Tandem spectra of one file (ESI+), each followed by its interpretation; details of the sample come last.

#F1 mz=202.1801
62.0605 (17, C2H8NO+), 81.0701 (2, C6H9+), 84.0809 (1), 85.0649 (2, C5H9O+), 87.0441 (2, C4H7O2+), 99.0441 (1), 102.0914 (42, C5H12NO+), 103.0947 (3), 115.0390 (4), 123.1168 (2, C9H15+ (C2H9NO2 lost)), 143.0340 (9), 143.0703 (12), 146.1178 (2, C7H16NO2+ (C4H8 lost)), 153.0183 (3), 171.0283 (2), 174.9915 (4), 193.0023 (3), 202.1801 (100, C11H24NO2+ (precursor))
-> Tentatively 4-Hydroxy-1-(2-hydroxyethyl)-2,2,6,6-tetramethylpiperidine, CC1(C)CC(O)CC(C)(C)N1CCO (C11H23NO2, [M+H]+). Estimated probability 0.70. Eluted at 0.4 min.
Chance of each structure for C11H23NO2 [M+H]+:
  4-Hydroxy-1-(2-hydroxyethyl)-2,2,6,6-tetramethylpiperidine, CC1(C)CC(O)CC(C)(C)N1CCO (70%)
  not listed (30%)

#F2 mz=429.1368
85.0285 (1), 97.0282 (1), 185.0426 (3, C6H10NaO5+), 205.0472 (10, C9H10NaO4+), 206.0504 (1), 266.0766 (2, C11H15NaO6+•), 267.0836 (18, C11H16NaO6+), 268.0869 (2), 429.1367 (100, C17H26NaO11+ (precursor))
-> [M+Na]+ of C17H26O11; a weak lead is COc1cc(C(O)C(O)CO)cc(OC)c1OC1OC(CO)C(O)C(O)C1O or something close to it. Likely class: Organooxygen compounds. Estimated probability 0.69. Eluted at 0.4 min.
Chance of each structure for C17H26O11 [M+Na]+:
  COc1cc(C(O)C(O)CO)cc(OC)c1OC1OC(CO)C(O)C(O)C1O (69%)
  not listed (31%)

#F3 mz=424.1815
85.0286 (7, C4H5O2+), 121.0647 (4, C8H9O+), 131.0497 (3), 137.0595 (6, C8H9O2+), 149.0598 (15, C9H9O2+), 155.0704 (6, C8H11O3+), 159.0447 (4, C10H7O2+), 167.0703 (99, C9H11O3+), 168.0737 (12), 177.0546 (67, C10H9O3+), 178.0579 (5), 180.0865 (3), 191.0707 (3), 209.0809 (57, C11H13O4+), 210.0842 (7), 227.0915 (100, C11H15O5+), 228.0950 (11), 291.0742 (3)
-> [M+NH4]+ of C17H26O11; a weak lead is COc1cc(C(O)C(CO)OC2OC(CO)C(O)C(O)C2O)cc(OC)c1O or something close to it. Estimated probability 0.51. Eluted at 0.4 min.
Chance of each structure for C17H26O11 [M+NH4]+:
  COc1cc(C(O)C(O)CO)cc(OC)c1OC1OC(CO)C(O)C(O)C1O (15%)
  COc1cc(C(O)C(CO)OC2OC(CO)C(O)C(O)C2O)cc(OC)c1O (13%)
  COc1cc(C(OC2OC(CO)C(O)C(O)C2O)C(O)CO)cc(OC)c1O (12%)
  COc1cc(C(O)C(O)COC2OC(CO)C(O)C(O)C2O)cc(OC)c1O (3%)
  not listed (57%)

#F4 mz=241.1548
58.0656 (2, C3H8N+), 73.0286 (1, C3H5O2+), 84.0808 (2, C5H10N+), 85.0285 (1, C4H5O2+), 87.0440 (1, C4H7O2+), 89.0596 (1), 97.0285 (1, C5H5O2+), 99.0439 (1, C5H7O2+), 105.0333 (1, C7H5O+), 126.0548 (1, C6H8NO2+), 128.1068 (1, C7H14NO+), 144.1017 (1, C7H14NO2+ (C5H7NO lost)), 164.0687 (1), 195.1220 (1), 196.0968 (8, C10H14NO3+ (C2H7N lost)), 222.0756 (1), 224.0912 (1), 241.1547 (100, C12H21N2O3+ (precursor))
-> Tentative composition C12H21N2O3+. Estimated probability 0.63. Eluted at 0.4 min.

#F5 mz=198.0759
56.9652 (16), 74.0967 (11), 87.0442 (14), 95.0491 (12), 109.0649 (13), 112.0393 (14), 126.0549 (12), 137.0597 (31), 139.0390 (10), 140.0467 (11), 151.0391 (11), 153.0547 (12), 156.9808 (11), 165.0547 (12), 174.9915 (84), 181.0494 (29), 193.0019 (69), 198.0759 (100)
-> Likely calcium adduct ion: CaC3H16N3O4+. Estimated probability 0.56. Eluted at 0.4 min.

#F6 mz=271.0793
69.0338 (9, C4H5O+), 73.0651 (14, C4H9O+), 81.0337 (8, C5H5O+), 85.0285 (38, C4H5O2+), 96.0444 (9), 97.0285 (12, C5H5O2+), 99.0440 (10, C5H7O2+), 109.0286 (15, C6H5O2+), 125.0234 (9, C6H5O3+), 127.0393 (16, C6H7O3+), 136.0622 (9), 137.0591 (5, C8H9O2+), 140.1434 (4), 145.0493 (15, C6H9O4+), 147.0438 (7, C9H7O2+), 235.0601 (7), 253.0685 (10, C10H14NaO6+ (H2O lost)), 271.0787 (100, C10H16NaO7+ (precursor))
-> Tentative composition C10H16NaO7+. Another ion of the same compound would help confirm this. Estimated probability 0.76. Eluted at 0.4 min.

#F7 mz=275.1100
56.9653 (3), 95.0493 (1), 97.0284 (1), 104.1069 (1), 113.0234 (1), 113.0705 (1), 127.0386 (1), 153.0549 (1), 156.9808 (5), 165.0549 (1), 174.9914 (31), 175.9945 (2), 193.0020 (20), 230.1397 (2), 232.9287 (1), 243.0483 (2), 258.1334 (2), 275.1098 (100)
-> Composition C10H20NaO7+; not identified further. A better scan would help confirm this. Eluted at 0.4 min.

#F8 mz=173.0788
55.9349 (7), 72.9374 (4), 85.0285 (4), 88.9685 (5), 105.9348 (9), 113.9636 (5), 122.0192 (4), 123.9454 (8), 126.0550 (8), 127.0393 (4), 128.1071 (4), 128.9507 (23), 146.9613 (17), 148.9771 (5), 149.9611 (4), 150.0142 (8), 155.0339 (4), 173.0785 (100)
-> Tentative composition C6H14NaO4+. A better scan would help confirm this. Eluted at 0.4 min.

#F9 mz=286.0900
56.9654 (1), 81.0338 (1), 85.0284 (3), 95.0493 (1), 99.0439 (2), 104.1066 (1), 106.0288 (10, C6H4NO+), 109.0285 (2), 124.0393 (100, C6H6NO2+), 125.0427 (6), 127.0388 (2), 174.9913 (4), 193.0021 (3), 217.0378 (1), 250.0708 (4), 255.0839 (1), 268.0819 (3), 286.0920 (49, C12H16NO7+ (precursor))
-> C12H16NO7+; most likely C12H15NO7 as [M+H]+. No structure assigned. Estimated probability 0.76. Eluted at 0.4 min.

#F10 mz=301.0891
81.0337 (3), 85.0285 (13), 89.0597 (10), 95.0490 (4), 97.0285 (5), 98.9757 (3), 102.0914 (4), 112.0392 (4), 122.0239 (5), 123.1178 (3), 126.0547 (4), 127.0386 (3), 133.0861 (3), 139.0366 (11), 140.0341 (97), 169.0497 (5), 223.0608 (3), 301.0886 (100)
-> Composition C11H18NaO8+; not identified further. A better scan would help confirm this. Eluted at 0.4 min.

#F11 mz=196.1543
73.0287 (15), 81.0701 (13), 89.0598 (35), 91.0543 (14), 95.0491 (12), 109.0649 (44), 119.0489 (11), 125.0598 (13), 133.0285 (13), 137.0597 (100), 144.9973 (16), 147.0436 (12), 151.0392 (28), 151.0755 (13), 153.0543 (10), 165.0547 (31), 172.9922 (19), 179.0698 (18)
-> Composition C8H22NO4+; not identified further. A better scan would help confirm this. Some main peaks are unassigned, so the spectrum may be mixed. Eluted at 0.4 min.

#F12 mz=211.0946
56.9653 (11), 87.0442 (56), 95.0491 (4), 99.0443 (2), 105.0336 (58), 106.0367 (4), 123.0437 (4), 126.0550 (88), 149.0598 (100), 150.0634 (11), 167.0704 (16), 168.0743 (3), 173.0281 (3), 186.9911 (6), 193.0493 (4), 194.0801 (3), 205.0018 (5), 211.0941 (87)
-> Composition C9H16NaO4+; not identified further. Another ion of the same compound would help confirm this. Eluted at 0.4 min.

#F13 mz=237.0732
71.0495 (12, C4H7O+), 87.0441 (32, C4H7O2+), 95.0493 (25, C6H7O+), 97.0285 (12, C5H5O2+), 105.0337 (33, C7H5O+), 109.0648 (23, C7H9O+), 137.0596 (22, C8H9O2+), 144.1018 (13), 155.0704 (12, C8H11O3+ (C2H3NaO2 lost)), 163.0756 (11, C10H11O2+ (H3NaO3 lost)), 173.0125 (64), 183.0649 (11, C9H11O4+ (CH3NaO lost)), 183.1013 (12), 191.0227 (28), 197.0790 (12), 201.0760 (19, C9H13O5+ (CHNa lost)), 213.9232 (33), 237.0737 (100, C10H14NaO5+ (precursor))
-> Tentative composition C10H14NaO5+. Another ion of the same compound would help confirm this. Estimated probability 0.63. Eluted at 0.5 min.

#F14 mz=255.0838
81.0702 (3, C6H9+), 83.0858 (3, C6H11+), 84.9599 (7), 85.0286 (11, C4H5O2+), 87.0442 (9, C4H7O2+), 89.0599 (7, C4H9O2+), 105.0336 (3, C7H5O+), 126.0549 (17), 133.0862 (3, C6H13O3+), 149.0599 (7, C9H9O2+), 163.0756 (6, C10H11O2+ (H5NaO4 lost)), 186.9913 (3), 187.0280 (5), 213.9231 (6), 232.9282 (10), 237.0742 (11, C10H14NaO5+ (H2O lost)), 250.9401 (5), 255.0840 (100, C10H16NaO6+ (precursor))
-> C10H16NaO6+; most likely C10H16O6 as [M+Na]+. No structure assigned. A better scan would help confirm this. Estimated probability 0.85. Eluted at 0.5 min.

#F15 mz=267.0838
73.0286 (6, C3H5O2+), 81.0700 (4, C6H9+), 85.0285 (6, C4H5O2+), 89.0596 (4, C4H9O2+), 97.0285 (4, C5H5O2+), 99.0443 (5, C5H7O2+), 113.9635 (6), 136.0618 (19), 147.0441 (4, C9H7O2+), 153.0544 (4, C8H9O3+), 161.0600 (4, C10H9O2+), 165.0546 (4, C9H9O3+), 177.0547 (18, C10H9O3+ (CH7NaO3 lost)), 193.0866 (7, C11H13O3+ (H3NaO3 lost)), 205.0474 (5, C9H10NaO4+ (C2H6O2 lost)), 207.0655 (7, C11H11O4+ (H5NaO2 lost)), 221.0807 (5), 267.0837 (100, C11H16NaO6+ (precursor))
-> Tentative composition C11H16NaO6+. A better scan would help confirm this. Estimated probability 0.74. Eluted at 0.5 min.

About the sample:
Organism: Homo sapiens
MS platform: Q Exactive
Extract: ethanol-water (9:1)
Method: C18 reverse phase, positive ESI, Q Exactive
Material: arm skin swab
Time: day 6
